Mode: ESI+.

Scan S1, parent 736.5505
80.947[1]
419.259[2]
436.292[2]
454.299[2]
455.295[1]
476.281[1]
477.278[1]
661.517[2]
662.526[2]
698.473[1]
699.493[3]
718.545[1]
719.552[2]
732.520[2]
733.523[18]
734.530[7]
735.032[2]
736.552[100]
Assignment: Tentative composition C44H75NNaO6+. This scan alone may not settle the call. Observed at 610 s.

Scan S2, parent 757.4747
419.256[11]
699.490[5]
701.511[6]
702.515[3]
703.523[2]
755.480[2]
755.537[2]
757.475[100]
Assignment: Tentative composition C38H70NaO13+. This ion alone may not settle the call. Observed at 631 s.

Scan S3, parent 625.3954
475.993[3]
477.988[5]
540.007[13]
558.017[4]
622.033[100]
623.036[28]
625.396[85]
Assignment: The ion is C32H58NaO10+. This ion alone may not settle the call. Much of the strong signal is not assigned to this ion. Observed at 649 s.

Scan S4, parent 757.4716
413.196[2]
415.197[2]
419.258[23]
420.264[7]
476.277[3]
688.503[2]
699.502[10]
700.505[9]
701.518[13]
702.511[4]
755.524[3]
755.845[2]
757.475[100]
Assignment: The ion is C38H70NaO13+. This ion alone may not settle the call. Observed at 625 s.

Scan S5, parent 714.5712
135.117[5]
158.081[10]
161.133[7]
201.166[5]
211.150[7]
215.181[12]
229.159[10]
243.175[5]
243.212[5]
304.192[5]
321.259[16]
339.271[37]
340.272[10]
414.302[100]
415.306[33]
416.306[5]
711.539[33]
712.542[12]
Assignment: Ion C44H76NO6+, likely [M+H]+ of C44H75NO6; structure open. Class: Steroids and steroid derivatives. This scan alone may not settle the call. Estimated probability 0.89. Observed at 614 s.
Peaks:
- 135.117 C10H15+
- 158.081 C7H12NO3+
- 161.133 C12H17+
- 211.150 C16H19+
- 215.181 C16H23+
- 229.159 C16H21O+
- 243.175 C17H23O+
- 243.212 C18H27+
- 304.192 C18H26NO3+
- 321.259 C24H33+
- 339.271 C24H35O+
- 414.302 C26H40NO3+

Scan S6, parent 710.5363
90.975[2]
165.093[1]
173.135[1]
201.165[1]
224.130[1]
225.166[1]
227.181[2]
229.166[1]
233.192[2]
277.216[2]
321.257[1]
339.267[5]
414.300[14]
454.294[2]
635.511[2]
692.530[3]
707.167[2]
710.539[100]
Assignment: Tentatively CCCCCCCCCCCCCCCC(=O)OC1CCC2(C)C(CCC3C2CC(O)C2(C)C(C(C)CCC(=O)NCC(=O)O)CCC32)C1 or a related isomer (C42H73NO6, [M+Na]+). Class: Steroids and steroid derivatives. This ion alone may not settle the call. Estimated probability 0.52. Observed at 610 s.
Peaks:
- 201.165 C15H21+
- 225.166 C17H21+
- 227.181 C17H23+
- 233.192 C16H25O+
- 454.294 C26H41NNaO4+
- 710.539 C42H73NNaO6+ (precursor)

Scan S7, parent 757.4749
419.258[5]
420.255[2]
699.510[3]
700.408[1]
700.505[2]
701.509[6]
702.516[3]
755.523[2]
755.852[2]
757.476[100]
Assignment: Tentative composition C38H70NaO13+. This ion alone may not settle the call. Observed at 633 s.

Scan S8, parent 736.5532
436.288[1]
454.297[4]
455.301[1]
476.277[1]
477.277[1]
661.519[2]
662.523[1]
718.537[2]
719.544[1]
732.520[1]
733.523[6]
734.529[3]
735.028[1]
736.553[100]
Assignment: Tentative composition C44H75NNaO6+. This scan alone may not settle the call. Observed at 614 s.

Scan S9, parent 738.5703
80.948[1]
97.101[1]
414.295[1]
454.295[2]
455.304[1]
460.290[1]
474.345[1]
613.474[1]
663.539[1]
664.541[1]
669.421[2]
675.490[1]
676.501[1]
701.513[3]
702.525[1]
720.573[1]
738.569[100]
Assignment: Tentative composition C44H77NNaO6+. This ion alone may not settle the call. Estimated probability 0.64. Observed at 644 s.
Peaks:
- 97.101 C7H13+
- 454.295 C26H41NNaO4+
- 613.474 C37H66NaO5+
- 738.569 C44H77NNaO6+ (precursor)

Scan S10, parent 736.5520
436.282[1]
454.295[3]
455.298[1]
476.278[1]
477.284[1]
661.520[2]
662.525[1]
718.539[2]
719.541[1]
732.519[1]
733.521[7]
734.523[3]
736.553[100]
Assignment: Tentative composition C44H75NNaO6+. This scan alone may not settle the call. Observed at 613 s.

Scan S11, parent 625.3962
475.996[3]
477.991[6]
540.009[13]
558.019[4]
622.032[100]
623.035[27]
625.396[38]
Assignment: The ion is C32H58NaO10+. This ion alone may not settle the call. Much of the strong signal is not assigned to this ion. Observed at 619 s.

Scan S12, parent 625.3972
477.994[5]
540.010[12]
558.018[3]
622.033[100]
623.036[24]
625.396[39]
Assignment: Tentative composition C32H58NaO10+. This ion alone may not settle the call. Much of the strong signal is not assigned to this ion. Observed at 618 s.

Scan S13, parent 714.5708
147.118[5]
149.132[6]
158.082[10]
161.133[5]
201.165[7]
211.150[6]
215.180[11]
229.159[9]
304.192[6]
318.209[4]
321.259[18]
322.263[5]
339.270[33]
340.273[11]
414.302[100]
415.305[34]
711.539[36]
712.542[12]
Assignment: Ion C44H76NO6+, likely [M+H]+ of C44H75NO6; structure open. Class: Steroids and steroid derivatives. This scan alone may not settle the call. Estimated probability 0.89. Observed at 612 s.
Peaks:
- 147.118 C11H15+
- 149.132 C11H17+
- 158.082 C7H12NO3+
- 161.133 C12H17+
- 201.165 C15H21+
- 211.150 C16H19+
- 215.180 C16H23+
- 229.159 C16H21O+
- 304.192 C18H26NO3+
- 318.209 C19H28NO3+
- 321.259 C24H33+
- 339.270 C24H35O+
- 414.302 C26H40NO3+

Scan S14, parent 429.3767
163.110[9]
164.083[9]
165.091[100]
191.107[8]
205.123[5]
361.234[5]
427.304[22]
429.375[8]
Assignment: The ion is C29H49O2+. Class: Prenol lipids. This scan alone may not settle the call. Estimated probability 0.94. Observed at 619 s.
Peaks:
- 165.091 C10H13O2+
- 191.107 C12H15O2+
- 205.123 C13H17O2+
- 429.375 C29H49O2+ (precursor)
Ranked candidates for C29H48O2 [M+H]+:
- C=C(C)CCCC(C)CCCC(C)CCCC1(C)CCc2c(C)c(O)c(C)c(C)c2O1, p=0.30
- C=C(C)C(CCC(C)CCCC(C)C)CCC1(C)CCc2c(C)c(O)c(C)c(C)c2O1, p=0.03
- other, p=0.67

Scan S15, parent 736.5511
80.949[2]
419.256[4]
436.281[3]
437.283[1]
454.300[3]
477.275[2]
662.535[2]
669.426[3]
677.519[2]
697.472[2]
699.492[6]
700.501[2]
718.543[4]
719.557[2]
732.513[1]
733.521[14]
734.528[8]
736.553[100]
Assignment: Tentative composition C44H75NNaO6+. This scan alone may not settle the call. Observed at 609 s.

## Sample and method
Sample origin: Homo sapiens
MS platform: maXis
Preparation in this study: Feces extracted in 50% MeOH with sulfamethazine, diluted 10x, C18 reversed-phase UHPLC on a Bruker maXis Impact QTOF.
Sample: material: feces; treatment: with buffer; clinical group: HIV infection with opioid and methamphetamine addiction; extract: 50% methanol; method: C18 RP-UHPLC, Bruker maXis Impact
Title: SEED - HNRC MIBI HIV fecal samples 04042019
